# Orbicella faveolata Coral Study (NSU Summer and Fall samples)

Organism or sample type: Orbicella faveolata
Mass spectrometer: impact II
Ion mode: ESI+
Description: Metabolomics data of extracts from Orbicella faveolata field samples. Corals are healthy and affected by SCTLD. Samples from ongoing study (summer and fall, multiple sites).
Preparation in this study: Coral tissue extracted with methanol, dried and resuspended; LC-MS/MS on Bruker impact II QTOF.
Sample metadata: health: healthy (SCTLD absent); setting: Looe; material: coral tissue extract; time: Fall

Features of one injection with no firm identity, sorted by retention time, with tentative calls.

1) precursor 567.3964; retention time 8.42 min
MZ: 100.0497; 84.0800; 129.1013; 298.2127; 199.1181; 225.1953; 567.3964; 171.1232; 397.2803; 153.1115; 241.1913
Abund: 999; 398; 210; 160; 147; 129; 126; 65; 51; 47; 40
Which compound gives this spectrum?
Fragments with one fitting formula: 171.1232 C7H15N4O+, 100.0497 C3H6N3O+, 84.0800 C5H10N+.

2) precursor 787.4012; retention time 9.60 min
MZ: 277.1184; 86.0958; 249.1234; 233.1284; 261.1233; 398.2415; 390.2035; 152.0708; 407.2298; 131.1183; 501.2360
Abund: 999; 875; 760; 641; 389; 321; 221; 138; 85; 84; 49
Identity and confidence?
Fragments with one fitting formula: 152.0708 C8H10NO2+, 86.0958 C5H12N+.

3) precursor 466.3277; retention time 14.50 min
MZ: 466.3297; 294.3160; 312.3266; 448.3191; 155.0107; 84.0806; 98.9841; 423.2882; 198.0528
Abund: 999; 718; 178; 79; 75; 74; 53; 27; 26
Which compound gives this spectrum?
The ion is C23H49NO6P+.

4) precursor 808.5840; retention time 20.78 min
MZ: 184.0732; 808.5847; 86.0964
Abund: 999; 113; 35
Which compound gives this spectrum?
C46H83NO8P+; most likely C46H82NO8P as [M+H]+. No structure assigned. Class: Glycerophospholipids. This scan alone may not settle the call. (p = 0.86)

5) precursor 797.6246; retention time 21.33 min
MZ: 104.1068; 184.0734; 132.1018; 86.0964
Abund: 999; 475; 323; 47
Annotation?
Fragments with one fitting formula: 132.1018 C6H14NO2+, 104.1068 C5H14NO+.
